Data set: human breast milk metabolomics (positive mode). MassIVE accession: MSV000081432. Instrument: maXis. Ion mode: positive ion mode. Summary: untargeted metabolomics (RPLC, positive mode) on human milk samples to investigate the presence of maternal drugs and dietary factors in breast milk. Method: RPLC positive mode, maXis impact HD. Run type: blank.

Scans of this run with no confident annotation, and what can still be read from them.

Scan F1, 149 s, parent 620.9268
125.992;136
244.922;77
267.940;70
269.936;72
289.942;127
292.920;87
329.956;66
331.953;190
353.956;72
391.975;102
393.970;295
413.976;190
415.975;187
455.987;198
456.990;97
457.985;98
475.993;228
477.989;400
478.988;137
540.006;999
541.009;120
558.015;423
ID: Reads as inorganic or metal-containing ion.

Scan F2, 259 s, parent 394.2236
95.051;71
99.044;92 "C5H7O2+"
107.051;95 "C7H7O+"
135.081;999 "C9H11O+"
136.088;268
161.100;80
175.987;71
178.889;88
188.938;75
209.077;79
209.117;560 "C12H17O3+ (piece *C(C)(C)c1ccc(OCC(O)CO)cc1)"
209.148;83
210.116;69
223.033;81
243.944;72
267.931;68
282.175;77
304.890;68
314.923;71
315.131;91
337.082;93
343.894;69
ID: Likely Bisphenol A bis(2,3-dihydroxypropyl) ether, CC(C)(c1ccc(OCC(O)CO)cc1)c1ccc(OCC(O)CO)cc1 (C21H28O6, [M+NH4]+). Likely class: Benzene and substituted derivatives.
Structure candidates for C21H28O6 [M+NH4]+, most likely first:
  Bisphenol A bis(2,3-dihydroxypropyl) ether, CC(C)(c1ccc(OCC(O)CO)cc1)c1ccc(OCC(O)CO)cc1 (0.83)
  CC(C)(c1ccc(OCCOCO)cc1)c1ccc(OCCOCO)cc1 (0.05)
  none of these (0.12)

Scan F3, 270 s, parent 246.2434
88.077;67 "C4H10NO+ (C10H22O lost)"
93.066;28
102.090;70
104.068;32
106.088;30 "C4H12NO2+ (C10H20 lost)"
109.112;30
121.966;41
129.947;32
132.004;28
152.973;29
170.101;29
176.072;28
184.205;66 "C12H26N+ (C2H6O2 lost)"
194.016;28
196.875;28
202.216;103 "C12H28NO+ (C2H4O lost)"
203.221;29
227.206;31
228.232;314 "C14H30NO+ (H2O lost)"
229.243;49
244.202;31
246.243;999 "C14H32NO2+ precursor"
ID: C14H32NO2+; most likely C14H31NO2 as [M+H]+. No structure assigned.
Structure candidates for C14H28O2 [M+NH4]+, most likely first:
  Myristic acid, CCCCCCCCCCCCCC(=O)O (0.10)
  none of these (0.90)

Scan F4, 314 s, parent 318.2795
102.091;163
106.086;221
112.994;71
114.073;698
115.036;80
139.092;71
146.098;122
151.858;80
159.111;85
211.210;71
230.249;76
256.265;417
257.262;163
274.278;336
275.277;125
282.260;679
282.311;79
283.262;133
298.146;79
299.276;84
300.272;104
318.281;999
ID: Precursor loses 2 H2O to 282.260. Fragments with one fitting formula: 106.086 C4H12NO2+.

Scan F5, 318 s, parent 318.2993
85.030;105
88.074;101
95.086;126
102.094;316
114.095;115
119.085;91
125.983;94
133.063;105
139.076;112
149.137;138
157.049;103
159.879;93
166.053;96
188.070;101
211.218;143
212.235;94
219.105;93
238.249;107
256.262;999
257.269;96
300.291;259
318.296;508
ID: Fragments with one fitting formula: 95.086 C7H11+, 85.030 C4H5O2+.

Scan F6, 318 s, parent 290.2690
67.092;48
88.077;122 "C4H10NO+"
96.093;56
118.084;194
169.063;41
242.249;999 "C15H32NO+ (CH4O2 lost)"
243.250;122
270.259;46
272.256;46 "C16H34NO2+ (H2O lost)"
273.261;44
288.245;51
290.268;277 "C16H36NO3+ precursor"
ID: C16H36NO3+; most likely C16H35NO3 as [M+H]+. No structure assigned.

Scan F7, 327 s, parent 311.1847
93.071;45 "C7H9+"
107.048;58
109.030;52 "C6H5O2+"
111.045;234 "C6H7O2+"
111.081;40 "C7H11O+"
117.057;43
123.081;42 "C8H11O+ (C9H16O4 lost)"
133.098;46
135.045;62 "C8H7O2+ (C9H20O3 lost)"
135.119;40
137.034;44
137.064;41
139.077;40 "C8H11O2+ (C9H16O3 lost)"
149.053;47
153.055;160 "C8H9O3+ (C9H18O2 lost)"
155.067;45
165.090;66 "C10H13O2+ (C7H14O3 lost)"
181.122;98 "C11H17O2+ (C6H10O3 lost)"
191.107;211 "C12H15O2+ (C5H12O3 lost)"
209.117;999 "C12H17O3+ (C5H10O2 lost)"
210.121;57
237.113;138 "C13H17O4+ (C4H10O lost)"
ID: C17H27O5+; most likely C17H26O5 as [M+H]+. No structure assigned.

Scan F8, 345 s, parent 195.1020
76.913;116
91.055;80 "C7H7+ (C4H8O3 lost)"
93.037;96
95.048;474 "C6H7O+ (C5H8O2 lost)"
100.951;86
107.049;78 "C7H7O+ (C4H8O2 lost)"
107.066;97
109.064;97 "C7H9O+ (C4H6O2 lost)"
109.957;78
111.046;90 "C6H7O2+ (C5H8O lost)"
121.028;999 "C7H5O2+ (C4H10O lost)"
129.065;90
135.040;151
140.971;86
145.060;79
149.061;392 "C9H9O2+ (C2H6O lost)"
164.068;82
165.073;83
165.091;73 "C10H13O2+ (CH2O lost)"
167.075;158
169.066;78
192.946;83
ID: C11H15O3+; most likely C11H14O3 as [M+H]+. No structure assigned.
Structure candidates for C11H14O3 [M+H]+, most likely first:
  Butyl paraben, CCCCOC(=O)c1ccc(O)cc1 (0.10)
  none of these (0.90)

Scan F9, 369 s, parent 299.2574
81.068;86
91.057;54
95.059;65
99.009;54
107.097;63
121.107;60
123.117;65 "C9H15+ (C9H20O3 lost)"
135.077;53
147.119;58 "C11H15+ (C7H20O3 lost)"
149.135;54
180.098;62
189.143;79
193.106;56
203.145;140
219.175;999 "C15H23O+ (C3H12O2 lost)"
220.178;155
225.047;61
268.992;60
270.999;59
281.151;58
284.037;72
284.303;71
ID: Best ion formula, uncertain: C18H35O3+.
Structure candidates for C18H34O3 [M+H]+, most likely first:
  FA 18:1+1O, CCCCCCCCC1OC1CCCCCCCC(=O)O (0.12)
  none of these (0.88)

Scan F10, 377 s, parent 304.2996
46.953;51
78.993;45
83.974;49
88.081;59
90.883;46
91.054;759 "C7H7+"
91.080;53
92.056;51
95.088;56
98.987;47
100.992;48
119.050;49
119.098;60
139.115;44
157.106;48
173.088;46
183.082;49
202.886;64
212.238;999 "C14H30N+ (C7H8 lost)"
213.243;227
302.127;60
304.299;878 "C21H38N+ precursor"
ID: Composition C21H38N+; not identified further. A better scan would help confirm this.

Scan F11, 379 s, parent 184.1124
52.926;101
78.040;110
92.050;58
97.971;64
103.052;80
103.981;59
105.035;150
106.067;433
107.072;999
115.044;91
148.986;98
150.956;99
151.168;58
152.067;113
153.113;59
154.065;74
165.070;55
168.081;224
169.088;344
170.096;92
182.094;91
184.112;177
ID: Precursor loses C6H6 to 106.067. Formula candidates: C13H14N+ (score 0.97, explains 48%). If right, neutral C13H13N, [M+H]+. Assuming C13H14N+: fragments: 170.096 C12H12N+, 168.081 C12H10N+, 154.065 C11H8N+, 106.067 C7H8N+, 92.050 C6H6N+.

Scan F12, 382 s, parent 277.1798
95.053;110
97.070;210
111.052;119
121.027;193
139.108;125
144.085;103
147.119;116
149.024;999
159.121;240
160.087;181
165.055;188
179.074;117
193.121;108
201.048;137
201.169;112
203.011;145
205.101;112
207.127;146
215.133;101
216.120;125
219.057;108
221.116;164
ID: Best ion formula, uncertain: C17H25O3+. A better scan would help confirm this. Some main peaks are unassigned, so the spectrum may be mixed.

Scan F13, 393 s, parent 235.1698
79.055;97 "C6H7+ (C9H16O2 lost)"
90.017;96
91.054;93 "C7H7+ (C8H16O2 lost)"
93.070;102 "C7H9+ (C8H14O2 lost)"
96.046;103
98.977;112
108.056;119
114.929;89
123.041;131
123.057;110
135.043;91 "C8H7O2+ (C7H16 lost)"
135.079;160
149.011;129
159.121;91
161.098;99 "C11H13O+ (C4H10O lost)"
179.108;865 "C11H15O2+ (C4H8 lost)"
180.110;218
207.082;96
219.140;93 "C14H19O2+ (CH4 lost)"
220.145;94
222.259;94
235.170;999 "C15H23O2+ precursor"
ID: C15H23O2+; most likely C15H22O2 as [M+H]+. No structure assigned.

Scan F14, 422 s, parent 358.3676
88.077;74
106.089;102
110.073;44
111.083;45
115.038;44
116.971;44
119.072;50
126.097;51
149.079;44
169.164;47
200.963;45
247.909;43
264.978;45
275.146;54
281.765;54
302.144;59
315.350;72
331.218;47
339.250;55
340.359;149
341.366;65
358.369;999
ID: Best ion formula, uncertain: C22H48NO2+.

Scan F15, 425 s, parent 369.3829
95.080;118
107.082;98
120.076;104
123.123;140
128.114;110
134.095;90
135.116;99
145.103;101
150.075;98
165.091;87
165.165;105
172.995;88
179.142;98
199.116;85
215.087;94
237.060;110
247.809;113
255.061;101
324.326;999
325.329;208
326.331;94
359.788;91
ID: Precursor loses C2H7N to 324.326. Fragments with one fitting formula: 165.165 C12H21+. Formula candidates: C23H49N2O+ (score 0.10, explains 36%).

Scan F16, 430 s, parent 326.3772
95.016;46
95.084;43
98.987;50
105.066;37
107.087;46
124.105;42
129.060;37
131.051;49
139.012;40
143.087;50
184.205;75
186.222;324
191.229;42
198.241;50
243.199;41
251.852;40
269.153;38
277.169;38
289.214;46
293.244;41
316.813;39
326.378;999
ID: Tentatively Didecyl-dimethylammonium, CCCCCCCCCC[N+](C)(C)CCCCCCCCCC or a related isomer (C22H48N, [M]+).

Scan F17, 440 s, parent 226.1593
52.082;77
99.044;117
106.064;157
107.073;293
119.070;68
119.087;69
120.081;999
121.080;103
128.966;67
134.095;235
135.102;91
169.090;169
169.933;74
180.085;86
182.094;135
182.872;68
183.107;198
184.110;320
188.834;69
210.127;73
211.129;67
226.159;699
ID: Fragments with one fitting formula: 120.081 C8H10N+.

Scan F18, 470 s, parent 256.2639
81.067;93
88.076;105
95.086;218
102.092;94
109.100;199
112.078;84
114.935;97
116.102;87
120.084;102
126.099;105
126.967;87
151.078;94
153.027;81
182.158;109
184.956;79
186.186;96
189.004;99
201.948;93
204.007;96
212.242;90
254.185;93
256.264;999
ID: Best ion formula, uncertain: C16H34NO+.

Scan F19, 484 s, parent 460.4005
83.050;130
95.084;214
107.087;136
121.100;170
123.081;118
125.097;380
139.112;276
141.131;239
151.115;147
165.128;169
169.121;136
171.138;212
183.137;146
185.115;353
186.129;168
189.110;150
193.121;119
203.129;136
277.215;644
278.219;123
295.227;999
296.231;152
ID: Fragments with one fitting formula: 107.087 C8H11+. Formula candidates: C26H54NO5+ (score 0.33, explains 45%).

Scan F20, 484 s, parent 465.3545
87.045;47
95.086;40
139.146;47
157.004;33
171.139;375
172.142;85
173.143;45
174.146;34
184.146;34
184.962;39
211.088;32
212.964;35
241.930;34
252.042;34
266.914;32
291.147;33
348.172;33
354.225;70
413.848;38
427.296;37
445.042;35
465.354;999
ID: Fragments with one fitting formula: 95.086 C7H11+, 87.045 C4H7O2+.

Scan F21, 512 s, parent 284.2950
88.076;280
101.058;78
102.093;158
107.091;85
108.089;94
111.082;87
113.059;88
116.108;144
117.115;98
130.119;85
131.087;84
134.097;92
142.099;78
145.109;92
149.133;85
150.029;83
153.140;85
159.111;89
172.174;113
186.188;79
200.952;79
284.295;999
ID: Best ion formula, uncertain: C18H38NO+.

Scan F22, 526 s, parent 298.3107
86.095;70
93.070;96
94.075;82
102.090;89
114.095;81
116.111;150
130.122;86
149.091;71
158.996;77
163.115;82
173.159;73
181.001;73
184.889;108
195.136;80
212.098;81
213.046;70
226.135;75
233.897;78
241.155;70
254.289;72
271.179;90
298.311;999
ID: Best ion formula, uncertain: C19H40NO+.
